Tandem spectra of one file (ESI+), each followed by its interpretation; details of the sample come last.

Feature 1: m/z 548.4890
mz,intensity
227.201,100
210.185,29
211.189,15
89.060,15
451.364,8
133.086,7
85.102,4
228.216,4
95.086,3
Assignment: Tentative formulas, best first: C31H66NO6+ (69% of fragment height). If right, neutral C31H62O6, [M+NH4]+. If C31H66NO6+: fragments: 227.201 C14H27O2+, 210.185 C13H24NO+, 85.102 C6H13+. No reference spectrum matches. Retention 11.6 min.

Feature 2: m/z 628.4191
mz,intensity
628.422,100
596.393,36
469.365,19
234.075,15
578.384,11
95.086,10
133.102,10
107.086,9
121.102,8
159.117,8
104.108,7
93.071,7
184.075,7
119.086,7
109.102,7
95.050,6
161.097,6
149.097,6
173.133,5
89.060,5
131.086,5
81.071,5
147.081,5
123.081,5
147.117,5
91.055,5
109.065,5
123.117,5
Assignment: Low-mass fragments fit 173.133 C13H17+, 159.117 C12H15+, 149.097 C10H13O+, 147.117 C11H15+, 131.086 C10H11+, 123.117 C9H15+, 123.081 C8H11O+, 119.086 C9H11+, 109.102 C8H13+, 109.065 C7H9O+, 107.086 C8H11+, 104.108 C5H14NO+, 95.086 C7H11+, 95.050 C6H7O+, 93.071 C7H9+, 89.060 C4H9O2+. No formula scored well. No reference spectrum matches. Retention 10.7 min.

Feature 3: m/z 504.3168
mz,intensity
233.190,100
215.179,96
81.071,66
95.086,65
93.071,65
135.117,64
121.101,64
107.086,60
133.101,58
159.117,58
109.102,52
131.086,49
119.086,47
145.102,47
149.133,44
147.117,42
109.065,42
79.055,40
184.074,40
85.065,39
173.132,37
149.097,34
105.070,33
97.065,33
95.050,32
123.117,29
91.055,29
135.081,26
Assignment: Tentative formulas, best first: C25H46NO9+ (100% of fragment height). If C25H46NO9+: assigned ions: 233.190 C16H25O+, 215.179 C16H23+, 173.132 C13H17+, 159.117 C12H15+, 149.133 C11H17+, 149.097 C10H13O+, 147.117 C11H15+, 135.117 C10H15+, 135.081 C9H11O+, 131.086 C10H11+, 123.117 C9H15+, 119.086 C9H11+, 109.102 C8H13+, 109.065 C7H9O+, 107.086 C8H11+, 105.070 C8H9+, 97.065 C6H9O+, 95.086 C7H11+, 95.050 C6H7O+, 93.071 C7H9+, 91.055 C7H7+, 85.065 C5H9O+, 81.071 C6H9+, 79.055 C6H7+. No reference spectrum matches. Retention 9.6 min.

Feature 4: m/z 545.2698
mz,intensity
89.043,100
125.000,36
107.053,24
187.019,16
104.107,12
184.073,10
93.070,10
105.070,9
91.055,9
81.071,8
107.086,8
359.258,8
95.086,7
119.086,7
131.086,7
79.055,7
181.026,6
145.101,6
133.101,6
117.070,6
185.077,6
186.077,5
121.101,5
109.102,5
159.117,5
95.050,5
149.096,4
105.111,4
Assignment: Low-mass fragments fit 131.086 C10H11+, 119.086 C9H11+, 117.070 C9H9+, 107.086 C8H11+, 105.070 C8H9+, 104.107 C5H14NO+, 95.086 C7H11+, 93.070 C7H9+, 91.055 C7H7+, 81.071 C6H9+, 79.055 C6H7+. No formula scored well. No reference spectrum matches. Retention 9.8 min.

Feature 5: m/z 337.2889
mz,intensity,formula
337.289,100,C25H37+ precursor
95.086,34,C7H11+
109.102,31,C8H13+
107.086,27,C8H11+
281.226,25,C21H29+ (loss of C4H8)
159.117,24,C12H15+ (loss of C13H22)
81.071,24,C6H9+
121.102,23,
173.132,23,C13H17+ (loss of C12H20)
105.070,21,C8H9+
213.164,20,C16H21+ (loss of C9H16)
145.101,20,
133.102,19,
119.086,19,C9H11+
93.070,18,C7H9+
171.117,17,C13H15+ (loss of C12H22)
147.117,17,C11H15+ (loss of C14H22)
187.148,16,C14H19+ (loss of C11H18)
157.101,16,C12H13+ (loss of C13H24)
123.117,15,C9H15+
199.148,14,C15H19+ (loss of C10H18)
161.132,14,C12H17+ (loss of C13H20)
225.164,14,C17H21+ (loss of C8H16)
267.210,14,
131.086,14,C10H11+
185.133,13,C14H17+ (loss of C11H20)
149.132,13,C11H17+ (loss of C14H20)
135.117,13,C10H15+
Assignment: Ion formula probably C25H37+. Estimated probability 0.77. Retention 11.2 min.

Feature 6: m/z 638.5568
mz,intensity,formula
103.076,100,C5H11O2+
87.045,35,C4H7O2+
147.102,33,C7H15O3+
89.060,29,
85.102,14,C6H13+
163.097,11,C7H15O4+
83.086,4,
243.232,4,
97.102,4,
121.086,4,
165.113,4,
638.558,3,C35H76NO8+ precursor
Assignment: C35H76NO8+; most likely C35H72O8 as [M+NH4]+. No structure assigned. Estimated probability 0.70. Retention 11.9 min.
Ranked candidates for C35H72O8 [M+NH4]+: 7% CCCCCCCCCCCCCCCCCCCCOCCOCCOCCOCCOCCOCCOCCOC (in silico); 3% CCCCCCCCCCCOCCOCCOCCOCOCCOCCOCCOCCCCCCCCCCC (in silico); 90% none of these

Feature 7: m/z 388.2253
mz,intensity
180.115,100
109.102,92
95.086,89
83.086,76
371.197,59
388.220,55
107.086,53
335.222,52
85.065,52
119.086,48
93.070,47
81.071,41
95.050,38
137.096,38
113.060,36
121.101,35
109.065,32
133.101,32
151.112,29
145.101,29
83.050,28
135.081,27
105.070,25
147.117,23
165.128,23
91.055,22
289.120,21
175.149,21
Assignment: Low-mass fragments fit 165.128 C11H17O+, 151.112 C10H15O+, 147.117 C11H15+, 137.096 C9H13O+, 135.081 C9H11O+, 119.086 C9H11+, 113.060 C6H9O2+, 109.102 C8H13+, 109.065 C7H9O+, 107.086 C8H11+, 105.070 C8H9+, 95.086 C7H11+, 95.050 C6H7O+, 93.070 C7H9+, 91.055 C7H7+, 85.065 C5H9O+, 83.086 C6H11+, 83.050 C5H7O+, 81.071 C6H9+. Tentative formulas, best first: C18H34N3O4S+ (94% of fragment height). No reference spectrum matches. Retention 10.5 min.

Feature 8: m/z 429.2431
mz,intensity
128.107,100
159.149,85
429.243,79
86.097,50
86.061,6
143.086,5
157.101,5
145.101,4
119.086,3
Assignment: Low-mass fragments fit 159.149 C8H19N2O+, 157.101 C12H13+, 143.086 C11H11+, 128.107 C7H14NO+, 86.097 C5H12N+, 86.061 C4H8NO+. Tentative formulas, best first: C17H37N2O10+ (94% of fragment height). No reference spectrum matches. Retention 9.5 min.

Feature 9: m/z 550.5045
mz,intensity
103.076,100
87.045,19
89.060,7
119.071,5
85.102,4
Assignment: Low-mass fragments fit 119.071 C5H11O3+, 103.076 C5H11O2+, 89.060 C4H9O2+, 87.045 C4H7O2+. No formula scored well. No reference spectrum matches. Retention 12.3 min.

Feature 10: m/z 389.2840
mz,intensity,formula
389.284,100,C28H37O+ precursor
264.151,12,C19H20O+•
249.128,12,C18H17O+ (loss of C10H20)
83.086,7,C6H11+
265.158,5,
247.148,4,C19H19+ (loss of C9H18O)
263.143,4,
221.132,3,C17H17+ (loss of C11H20O)
231.117,2,C18H15+ (loss of C10H22O)
105.070,2,C8H9+
209.133,2,C16H17+ (loss of C12H20O)
119.016,2,
95.086,2,C7H11+
107.086,2,C8H11+
219.117,1,C17H15+ (loss of C11H22O)
205.102,1,C16H13+ (loss of C12H24O)
85.102,1,C6H13+
314.011,1,
181.101,1,C14H13+
207.117,1,C16H15+ (loss of C12H22O)
93.070,1,C7H9+
155.085,1,C12H11+
233.133,1,C18H17+ (loss of C10H20O)
232.124,1,
237.127,1,C17H17O+ (loss of C11H20)
171.081,1,C12H11O+
223.148,1,C17H19+ (loss of C11H18O)
119.086,1,C9H11+
Assignment: C28H37O+; most likely C28H36O as [M+H]+. No structure assigned. Estimated probability 0.86. Retention 12.4 min.
Ranked candidates: 14% CC(C)C(C)C=CC(C)C1CC=C2C3=C(C=CC21C)C1(C)CCC(=O)C=C1C=C3 as [M+H]+ (in silico); 3% Colletosterol A, CC(C)C(C)C=CC(C)C1CC(=O)C2=C3C=CC4=CC(O)CCC4(C)C3(O)CCC21C as [M+H-2H2O]+; 83% none of these

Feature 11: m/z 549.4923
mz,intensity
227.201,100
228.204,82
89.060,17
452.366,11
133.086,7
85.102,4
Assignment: Low-mass fragments fit 89.060 C4H9O2+. No formula scored well. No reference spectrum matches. Retention 11.6 min.

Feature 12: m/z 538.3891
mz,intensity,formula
159.117,100,C12H15+
145.101,79,
437.343,58,C30H45O2+ (loss of C4H7NO2)
84.045,43,C4H6NO+
157.101,41,C12H13+
283.285,33,
173.133,28,C13H17+
282.275,27,
95.086,27,C7H11+
538.393,23,C34H52NO4+ precursor
395.332,23,C28H43O+ (loss of C6H9NO3)
81.071,23,C6H9+
131.086,20,C10H11+
121.065,19,C8H9O+
119.086,18,C9H11+
171.117,18,C13H15+
107.086,17,C8H11+
85.029,17,C4H5O2+
102.056,16,C4H8NO2+
93.071,16,C7H9+
201.128,16,C14H17O+
109.102,15,C8H13+
133.102,13,
121.102,12,
213.164,11,C16H21+
199.149,11,C15H19+
175.148,11,C13H19+
161.133,10,C12H17+
Assignment: Ion formula probably C34H52NO4+. Estimated probability 0.85. Retention 11.5 min.

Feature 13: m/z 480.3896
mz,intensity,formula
87.045,100,C4H7O2+
99.045,17,C5H7O2+
89.060,10,
107.086,9,C8H11+
121.102,7,
101.061,6,C5H9O2+
109.102,6,C8H13+
95.086,5,C7H11+
135.118,5,C10H15+
97.065,5,C6H9O+
125.060,5,C7H9O2+
157.086,5,C8H13O3+
83.086,4,C6H11+
105.070,4,
143.071,4,
93.071,4,
288.856,4,
133.101,3,
81.071,3,
169.100,3,
75.045,3,
165.091,3,
97.102,3,
Assignment: Ion formula probably C25H54NO7+. This ion alone may not settle the call. Estimated probability 0.74. Retention 11.3 min.

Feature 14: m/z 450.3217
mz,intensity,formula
95.086,100,C7H11+
432.325,83,
119.086,74,C9H11+
107.086,69,C8H11+
121.102,65,
133.101,60,
109.102,58,C8H13+
159.117,55,C12H15+
161.133,54,C12H17+
145.102,51,
93.070,46,C7H9+
135.117,46,C10H15+
81.070,45,C6H9+
147.117,44,C11H15+
105.070,39,C8H9+
317.211,37,
123.081,34,C8H11O+
193.158,33,C13H21O+
173.133,31,C13H17+
189.127,29,C13H17O+
123.117,29,C9H15+
433.301,29,
131.086,29,C10H11+
157.101,28,C12H13+
175.148,28,C13H19+
97.065,28,C6H9O+
109.065,28,C7H9O+
165.091,26,C10H13O2+
Assignment: C26H44NO5+; most likely C26H40O5 as [M+NH4]+. No structure assigned. Estimated probability 0.83. Retention 10.4 min.

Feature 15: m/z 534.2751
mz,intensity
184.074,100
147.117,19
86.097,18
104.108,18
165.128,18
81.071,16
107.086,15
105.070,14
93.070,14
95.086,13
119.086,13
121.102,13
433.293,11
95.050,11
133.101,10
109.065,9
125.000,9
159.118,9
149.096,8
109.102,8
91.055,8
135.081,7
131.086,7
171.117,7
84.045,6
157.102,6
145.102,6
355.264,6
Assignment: Low-mass fragments fit 171.117 C13H15+, 165.128 C11H17O+, 159.118 C12H15+, 157.102 C12H13+, 149.096 C10H13O+, 147.117 C11H15+, 135.081 C9H11O+, 131.086 C10H11+, 119.086 C9H11+, 109.102 C8H13+, 109.065 C7H9O+, 107.086 C8H11+, 105.070 C8H9+, 104.108 C5H14NO+, 95.086 C7H11+, 95.050 C6H7O+, 93.070 C7H9+, 91.055 C7H7+, 86.097 C5H12N+, 84.045 C4H6NO+, 81.071 C6H9+. No formula scored well. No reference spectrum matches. Retention 9.9 min.

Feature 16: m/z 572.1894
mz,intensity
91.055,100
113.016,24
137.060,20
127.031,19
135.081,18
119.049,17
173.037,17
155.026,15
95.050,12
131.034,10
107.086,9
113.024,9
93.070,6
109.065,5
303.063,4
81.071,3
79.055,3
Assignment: Low-mass fragments fit 135.081 C9H11O+, 131.034 C5H7O4+, 113.024 C5H5O3+, 109.065 C7H9O+, 107.086 C8H11+, 95.050 C6H7O+, 93.070 C7H9+, 91.055 C7H7+. Tentative formulas, best first: C25H35NO12P+ (100% of fragment height). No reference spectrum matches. Retention 9.9 min.

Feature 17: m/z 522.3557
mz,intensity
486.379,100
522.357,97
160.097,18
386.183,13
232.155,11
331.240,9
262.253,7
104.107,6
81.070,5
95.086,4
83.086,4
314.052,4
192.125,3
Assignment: Neutral losses: HCl to 486.379. Low-mass fragments fit 160.097 C7H14NO3+, 104.107 C5H14NO+. No formula scored well. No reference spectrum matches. Retention 12.3 min.

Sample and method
Source given for the study: environmental samples
Instrument: Q Exactive
Preparation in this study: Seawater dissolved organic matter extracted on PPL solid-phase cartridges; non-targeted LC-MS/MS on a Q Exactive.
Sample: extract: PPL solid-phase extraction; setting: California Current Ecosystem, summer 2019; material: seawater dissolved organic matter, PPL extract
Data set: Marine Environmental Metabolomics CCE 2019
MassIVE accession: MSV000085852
